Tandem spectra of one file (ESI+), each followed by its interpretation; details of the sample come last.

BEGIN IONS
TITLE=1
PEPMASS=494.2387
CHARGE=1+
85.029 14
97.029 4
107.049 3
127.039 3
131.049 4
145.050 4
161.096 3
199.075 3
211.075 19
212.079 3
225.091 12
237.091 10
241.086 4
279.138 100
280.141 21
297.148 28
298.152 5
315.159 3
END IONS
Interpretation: C25H36NO9+; most likely C25H32O9 as [M+NH4]+. No structure assigned. Some main peaks are unassigned, so the spectrum may be mixed. tR 2.7 min.

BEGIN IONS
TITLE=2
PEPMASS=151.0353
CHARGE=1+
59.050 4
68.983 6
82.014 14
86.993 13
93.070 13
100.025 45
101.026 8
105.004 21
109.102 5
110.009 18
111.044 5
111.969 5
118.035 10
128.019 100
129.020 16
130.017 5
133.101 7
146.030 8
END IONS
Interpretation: Likely magnesium adduct ion: MgC5H7N2O2+. tR 2.6 min.

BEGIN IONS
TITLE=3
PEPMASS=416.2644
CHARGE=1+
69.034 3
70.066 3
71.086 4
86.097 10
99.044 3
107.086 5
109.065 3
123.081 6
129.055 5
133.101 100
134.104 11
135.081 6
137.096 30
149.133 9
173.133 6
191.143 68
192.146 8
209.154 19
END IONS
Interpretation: C21H38NO7+; most likely C21H34O7 as [M+NH4]+. No structure assigned. tR 2.9 min.
Peaks:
m/z 107.086 C8H11+
m/z 123.081 C8H11O+
m/z 129.055 C6H9O3+
m/z 133.101 C10H13+
m/z 135.081 C9H11O+
m/z 137.096 C9H13O+
m/z 149.133 C11H17+
m/z 173.133 C13H17+
m/z 191.143 C13H19O+
m/z 209.154 C13H21O2+

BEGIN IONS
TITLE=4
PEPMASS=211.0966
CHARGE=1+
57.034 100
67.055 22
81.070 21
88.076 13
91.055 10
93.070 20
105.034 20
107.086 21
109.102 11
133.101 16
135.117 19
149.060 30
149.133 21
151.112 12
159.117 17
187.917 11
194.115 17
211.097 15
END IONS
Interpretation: C11H15O4+; most likely C11H14O4 as [M+H]+. No structure assigned. tR 2.9 min.
Peaks:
m/z 57.034 C3H5O+
m/z 67.055 C5H7+
m/z 81.070 C6H9+
m/z 91.055 C7H7+
m/z 93.070 C7H9+
m/z 105.034 C7H5O+
m/z 107.086 C8H11+
m/z 109.102 C8H13+
m/z 133.101 C10H13+ (CH2O4 lost)
m/z 149.060 C9H9O2+ (C2H6O2 lost)
m/z 211.097 precursor

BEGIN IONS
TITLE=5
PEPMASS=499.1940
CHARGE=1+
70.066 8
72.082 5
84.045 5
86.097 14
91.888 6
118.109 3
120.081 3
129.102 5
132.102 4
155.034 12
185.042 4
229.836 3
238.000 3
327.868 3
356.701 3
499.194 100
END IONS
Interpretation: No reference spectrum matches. Formula: undetermined. Small ions: 155.034 C7H7O4+, 132.102 C6H14NO2+, 129.102 C6H13N2O+, 120.081 C8H10N+, 86.097 C5H12N+, 84.045 C4H6NO+. Possible markers: 120.081 (phenylalanine immonium), 86.097 (leucine or isoleucine immonium), 84.045 (glutamate or glutamine fragment). tR 2.7 min.

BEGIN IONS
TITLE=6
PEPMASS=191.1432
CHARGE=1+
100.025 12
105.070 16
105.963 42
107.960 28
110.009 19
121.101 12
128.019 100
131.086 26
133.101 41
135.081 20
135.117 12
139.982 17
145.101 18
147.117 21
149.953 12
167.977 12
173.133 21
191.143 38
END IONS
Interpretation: The ion is C13H19O+. Some main peaks are unassigned, so the spectrum may be mixed. tR 2.8 min.

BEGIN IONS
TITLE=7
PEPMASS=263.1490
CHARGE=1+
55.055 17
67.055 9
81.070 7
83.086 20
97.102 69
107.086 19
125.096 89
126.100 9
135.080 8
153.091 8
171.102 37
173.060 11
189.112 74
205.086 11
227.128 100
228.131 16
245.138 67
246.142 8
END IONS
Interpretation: Probably MG 9:1;O2, C12H22O6, as [M+H]+. tR 2.9 min.
Peaks:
m/z 55.055 C4H7+
m/z 67.055 C5H7+
m/z 81.070 C6H9+
m/z 83.086 C6H11+
m/z 97.102 C7H13+
m/z 107.086 C8H11+
m/z 125.096 C8H13O+
m/z 135.080 C9H11O+
m/z 153.091 C9H13O2+
m/z 171.102 C9H15O3+ (C3H8O3 lost)
m/z 189.112 C9H17O4+ (C3H6O2 lost)
m/z 227.128 C12H19O4+ (2 H2O lost)
m/z 245.138 C12H21O5+ (H2O lost)

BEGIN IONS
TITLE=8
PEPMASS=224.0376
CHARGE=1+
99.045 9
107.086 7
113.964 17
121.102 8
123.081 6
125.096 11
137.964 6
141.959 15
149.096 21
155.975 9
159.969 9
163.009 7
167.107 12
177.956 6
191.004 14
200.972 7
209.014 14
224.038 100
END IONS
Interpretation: C10H10NO3S+; most likely C10H9NO3S as [M+H]+. No structure assigned. tR 2.7 min.

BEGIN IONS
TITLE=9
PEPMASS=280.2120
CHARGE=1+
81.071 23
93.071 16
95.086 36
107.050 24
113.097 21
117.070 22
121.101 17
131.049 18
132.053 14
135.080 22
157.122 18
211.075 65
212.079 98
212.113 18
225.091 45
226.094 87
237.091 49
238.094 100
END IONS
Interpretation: Tentative composition C13H30NO5+. Another ion of the same compound would help confirm this. Some main peaks are unassigned, so the spectrum may be mixed. tR 2.6 min.

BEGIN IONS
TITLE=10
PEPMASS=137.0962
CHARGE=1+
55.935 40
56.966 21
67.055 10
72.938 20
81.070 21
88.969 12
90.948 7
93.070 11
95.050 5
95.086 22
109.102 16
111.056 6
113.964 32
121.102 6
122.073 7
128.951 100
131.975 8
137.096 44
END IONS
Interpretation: C9H13O+; most likely C9H12O as [M+H]+. No structure assigned. Some main peaks are unassigned, so the spectrum may be mixed. tR 2.9 min.

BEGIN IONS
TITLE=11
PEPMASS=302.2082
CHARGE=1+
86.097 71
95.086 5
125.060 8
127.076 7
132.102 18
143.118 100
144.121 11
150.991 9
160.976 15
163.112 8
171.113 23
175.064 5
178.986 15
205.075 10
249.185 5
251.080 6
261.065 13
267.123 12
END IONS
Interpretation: C14H28N3O4+; most likely C14H27N3O4 as [M+H]+. No structure assigned. tR 2.7 min.
Peaks:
m/z 86.097 C5H12N+
m/z 95.086 C7H11+
m/z 125.060 C7H9O2+
m/z 127.076 C7H11O2+
m/z 132.102 C6H14NO2+
m/z 143.118 C7H15N2O+
m/z 163.112 C11H15O+
m/z 171.113 C8H15N2O2+

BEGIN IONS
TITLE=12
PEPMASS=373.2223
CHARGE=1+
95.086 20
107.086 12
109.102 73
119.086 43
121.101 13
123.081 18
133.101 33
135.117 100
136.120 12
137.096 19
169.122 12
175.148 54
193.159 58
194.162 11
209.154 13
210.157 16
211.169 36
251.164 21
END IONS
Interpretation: C19H33O7+; most likely C19H32O7 as [M+H]+. No structure assigned. Likely class: Fatty Acyls. tR 2.9 min.
Chance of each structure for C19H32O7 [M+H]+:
CC1=CC(=O)CC(C)(C)C1CCC(C)OC1OC(CO)C(O)C(O)C1O: 0.12
other: 0.88
Peaks:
m/z 95.086 C7H11+
m/z 107.086 C8H11+
m/z 109.102 C8H13+
m/z 119.086 C9H11+
m/z 121.101 C9H13+
m/z 123.081 C8H11O+
m/z 133.101 C10H13+
m/z 135.117 C10H15+
m/z 137.096 C9H13O+
m/z 169.122 C10H17O2+
m/z 175.148 C13H19+
m/z 193.159 C13H21O+
m/z 209.154 C13H21O2+
m/z 211.169 C13H23O2+
m/z 251.164 C15H23O3+

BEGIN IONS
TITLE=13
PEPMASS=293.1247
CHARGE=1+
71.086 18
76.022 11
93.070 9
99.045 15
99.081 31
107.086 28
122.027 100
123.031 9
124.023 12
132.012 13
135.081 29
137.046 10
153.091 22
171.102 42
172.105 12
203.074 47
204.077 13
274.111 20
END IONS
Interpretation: C12H22NO5S+; most likely C12H21NO5S as [M+H]+. No structure assigned. Likely class: Carboxylic acids and derivatives. The selected precursor is its M+1 isotope peak. tR 2.8 min.

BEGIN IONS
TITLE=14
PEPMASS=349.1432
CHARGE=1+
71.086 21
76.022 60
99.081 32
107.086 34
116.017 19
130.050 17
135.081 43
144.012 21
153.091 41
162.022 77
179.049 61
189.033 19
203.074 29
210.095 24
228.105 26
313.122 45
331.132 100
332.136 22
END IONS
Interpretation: C14H25N2O6S+; most likely C14H24N2O6S as [M+H]+. No structure assigned. Likely class: Carboxylic acids and derivatives. tR 2.8 min.
Chance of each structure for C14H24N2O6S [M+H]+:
CCCCCC(=O)C(CC(=O)O)SCC(N)C(=O)NCC(=O)O (in silico): 0.10
other: 0.90
Peaks:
m/z 71.086 C5H11+
m/z 76.022 C2H6NS+
m/z 99.081 C6H11O+
m/z 107.086 C8H11+
m/z 116.017 C4H6NOS+
m/z 130.050 C5H8NO3+
m/z 135.081 C9H11O+
m/z 144.012 C5H6NO2S+
m/z 153.091 C9H13O2+
m/z 162.022 C5H8NO3S+
m/z 179.049 C5H11N2O3S+
m/z 189.033 C6H9N2O3S+
m/z 203.074 C9H15O3S+
m/z 210.095 C11H16NOS+
m/z 228.105 C11H18NO2S+
m/z 313.122 C14H21N2O4S+ (2 H2O lost)
m/z 331.132 C14H23N2O5S+ (H2O lost)

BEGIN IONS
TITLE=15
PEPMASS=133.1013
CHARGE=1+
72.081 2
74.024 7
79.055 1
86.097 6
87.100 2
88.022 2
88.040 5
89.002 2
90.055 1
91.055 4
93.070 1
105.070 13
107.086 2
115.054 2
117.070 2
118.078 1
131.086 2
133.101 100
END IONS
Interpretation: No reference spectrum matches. Formula: undetermined. Precursor loses C2H4 to 105.070, C3H6 to 91.055. Small ions: 131.086 C10H11+, 117.070 C9H9+, 107.086 C8H11+, 105.070 C8H9+, 93.070 C7H9+, 91.055 C7H7+, 79.055 C6H7+. Possible markers: 91.055 (benzyl or tropylium). tR 2.9 min.

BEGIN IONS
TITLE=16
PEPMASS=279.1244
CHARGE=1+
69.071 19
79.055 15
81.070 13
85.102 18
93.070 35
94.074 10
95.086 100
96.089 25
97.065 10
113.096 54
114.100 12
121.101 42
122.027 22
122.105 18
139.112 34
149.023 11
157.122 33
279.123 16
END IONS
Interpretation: Tentative composition C15H19O5+. tR 2.7 min.
Peaks:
m/z 69.071 C5H9+
m/z 79.055 C6H7+
m/z 81.070 C6H9+
m/z 85.102 C6H13+
m/z 93.070 C7H9+
m/z 95.086 C7H11+
m/z 97.065 C6H9O+
m/z 113.096 C7H13O+
m/z 121.101 C9H13+
m/z 139.112 C9H15O+
m/z 149.023 C8H5O3+
m/z 279.123 precursor

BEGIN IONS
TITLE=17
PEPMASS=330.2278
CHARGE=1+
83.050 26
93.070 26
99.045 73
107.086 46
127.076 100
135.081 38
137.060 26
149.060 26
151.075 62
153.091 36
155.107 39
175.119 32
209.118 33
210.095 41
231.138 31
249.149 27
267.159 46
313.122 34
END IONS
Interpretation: The ion is C17H32NO5+. This scan alone may not settle the call. tR 2.8 min.
Peaks:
m/z 83.050 C5H7O+
m/z 93.070 C7H9+
m/z 99.045 C5H7O2+
m/z 107.086 C8H11+
m/z 127.076 C7H11O2+
m/z 135.081 C9H11O+
m/z 137.060 C8H9O2+
m/z 149.060 C9H9O2+
m/z 151.075 C9H11O2+
m/z 153.091 C9H13O2+
m/z 155.107 C9H15O2+
m/z 231.138 C15H19O2+ (C2H13NO3 lost)
m/z 249.149 C15H21O3+ (C2H11NO2 lost)
m/z 267.159 C15H23O4+ (C2H9NO lost)

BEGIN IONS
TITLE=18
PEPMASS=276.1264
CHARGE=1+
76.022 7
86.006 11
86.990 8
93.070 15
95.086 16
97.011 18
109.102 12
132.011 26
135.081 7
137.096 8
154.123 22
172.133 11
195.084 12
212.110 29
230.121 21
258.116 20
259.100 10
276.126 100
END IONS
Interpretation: Tentatively 2-(7-carboxyheptyl)-1,3-thiazolidine-4-carboxylic acid, O=C(O)CCCCCCCC1NC(C(=O)O)CS1 (C12H21NO4S, [M+H]+). Likely class: Carboxylic acids and derivatives. tR 2.7 min.
Chance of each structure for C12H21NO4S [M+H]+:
2-(7-carboxyheptyl)-1,3-thiazolidine-4-carboxylic acid, O=C(O)CCCCCCCC1NC(C(=O)O)CS1: 0.68
other: 0.32
Peaks:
m/z 76.022 C2H6NS+
m/z 86.006 C3H4NS+
m/z 86.990 C3H3OS+
m/z 93.070 C7H9+
m/z 95.086 C7H11+
m/z 97.011 C5H5S+
m/z 109.102 C8H13+
m/z 132.011 C4H6NO2S+
m/z 135.081 C9H11O+
m/z 137.096 C9H13O+
m/z 154.123 C9H16NO+
m/z 172.133 C9H18NO2+
m/z 195.084 C11H15OS+ (CH7NO3 lost)
m/z 212.110 C11H18NOS+ (CH2O2 + H2O lost)
m/z 230.121 C11H20NO2S+ (CH2O2 lost)
m/z 258.116 C12H20NO3S+ (H2O lost)
m/z 259.100 C12H19O4S+ (NH3 lost)
m/z 276.126 precursor

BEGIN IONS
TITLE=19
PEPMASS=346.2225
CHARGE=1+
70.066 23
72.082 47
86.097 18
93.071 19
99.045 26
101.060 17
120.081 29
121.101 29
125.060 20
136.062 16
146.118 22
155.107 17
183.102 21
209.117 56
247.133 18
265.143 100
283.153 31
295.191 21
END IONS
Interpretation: Tentative composition C17H32NO6+. tR 2.8 min.
Peaks:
m/z 93.071 C7H9+
m/z 99.045 C5H7O2+
m/z 101.060 C5H9O2+
m/z 121.101 C9H13+
m/z 125.060 C7H9O2+
m/z 155.107 C9H15O2+
m/z 183.102 C10H15O3+
m/z 247.133 C15H19O3+ (C2H13NO3 lost)
m/z 265.143 C15H21O4+ (C2H11NO2 lost)

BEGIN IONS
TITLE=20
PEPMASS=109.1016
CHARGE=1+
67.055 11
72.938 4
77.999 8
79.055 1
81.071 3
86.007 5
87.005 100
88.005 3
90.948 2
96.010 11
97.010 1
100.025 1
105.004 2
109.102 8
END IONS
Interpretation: The ion is C8H13+. This scan alone may not settle the call. Some main peaks are unassigned, so the spectrum may be mixed. tR 2.6 min.

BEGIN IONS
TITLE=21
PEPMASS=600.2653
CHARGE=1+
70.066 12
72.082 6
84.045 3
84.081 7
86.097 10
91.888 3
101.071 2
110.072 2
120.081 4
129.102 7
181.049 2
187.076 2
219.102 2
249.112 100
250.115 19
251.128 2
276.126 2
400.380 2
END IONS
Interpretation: [M+NH4]+ of C28H38O13; a weak lead is Lyoniresinol 9'-glucoside, COc1cc(C2c3c(cc(OC)c(O)c3OC)CC(CO)C2COC2OC(CO)C(O)C(O)C2O)cc(OC)c1O or something close to it. Likely class: Lignan glycosides. tR 2.7 min.
Chance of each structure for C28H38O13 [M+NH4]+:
Lyoniresinol 9'-glucoside, COc1cc(C2c3c(cc(OC)c(O)c3OC)CC(CO)C2COC2OC(CO)C(O)C(O)C2O)cc(OC)c1O: 0.67
Lyoniresinol 9-glucoside, COc1cc(C2c3c(cc(OC)c(O)c3OC)CC(COC3OC(CO)C(O)C(O)C3O)C2CO)cc(OC)c1O: 0.03
COc1cc(C2c3c(cc(OC)c(OC)c3O)CC(CO)C2COC2OC(CO)C(O)C(O)C2O)cc(OC)c1O: 0.03
other: 0.27
Peaks:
m/z 249.112 C14H17O4+

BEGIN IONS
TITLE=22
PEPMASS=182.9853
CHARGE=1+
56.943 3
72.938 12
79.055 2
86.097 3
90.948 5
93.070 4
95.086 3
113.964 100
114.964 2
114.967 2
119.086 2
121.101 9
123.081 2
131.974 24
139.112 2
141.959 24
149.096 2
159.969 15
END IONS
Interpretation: Reads as inorganic or metal-containing ion. tR 2.9 min.

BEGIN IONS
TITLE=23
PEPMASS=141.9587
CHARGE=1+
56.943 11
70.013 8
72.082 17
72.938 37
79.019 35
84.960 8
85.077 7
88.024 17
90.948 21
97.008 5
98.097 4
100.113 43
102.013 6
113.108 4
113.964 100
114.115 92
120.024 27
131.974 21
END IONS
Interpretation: Likely iron adduct ion: FeC3H4NO2+. This scan alone may not settle the call. tR 2.9 min.

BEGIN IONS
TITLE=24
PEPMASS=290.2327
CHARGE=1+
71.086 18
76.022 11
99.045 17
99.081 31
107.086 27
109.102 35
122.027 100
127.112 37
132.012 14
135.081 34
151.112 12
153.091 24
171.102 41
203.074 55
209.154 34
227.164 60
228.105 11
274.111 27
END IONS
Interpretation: C15H32NO4+; most likely C15H28O4 as [M+NH4]+. No structure assigned. tR 2.8 min.
Peaks:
m/z 71.086 C5H11+
m/z 99.045 C5H7O2+
m/z 99.081 C6H11O+
m/z 107.086 C8H11+
m/z 109.102 C8H13+
m/z 127.112 C8H15O+
m/z 135.081 C9H11O+
m/z 151.112 C10H15O+
m/z 153.091 C9H13O2+
m/z 209.154 C13H21O2+ (C2H11NO2 lost)
m/z 227.164 C13H23O3+ (C2H9NO lost)

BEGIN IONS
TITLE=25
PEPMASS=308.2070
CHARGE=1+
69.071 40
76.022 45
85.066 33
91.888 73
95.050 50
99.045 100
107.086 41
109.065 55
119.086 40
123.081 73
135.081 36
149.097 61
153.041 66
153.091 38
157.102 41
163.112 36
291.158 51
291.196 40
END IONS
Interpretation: Tentative composition C14H30NO6+. This scan alone may not settle the call. tR 2.8 min.
Peaks:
m/z 69.071 C5H9+
m/z 85.066 C5H9O+
m/z 95.050 C6H7O+
m/z 99.045 C5H7O2+
m/z 107.086 C8H11+
m/z 109.065 C7H9O+
m/z 119.086 C9H11+
m/z 123.081 C8H11O+
m/z 135.081 C9H11O+
m/z 149.097 C10H13O+
m/z 153.091 C9H13O2+
m/z 157.102 C12H13+
m/z 163.112 C11H15O+

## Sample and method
Sample origin: Homo sapiens
MS platform: Q Exactive
Study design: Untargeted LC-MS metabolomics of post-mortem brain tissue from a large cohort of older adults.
Material: brain tissue
Title: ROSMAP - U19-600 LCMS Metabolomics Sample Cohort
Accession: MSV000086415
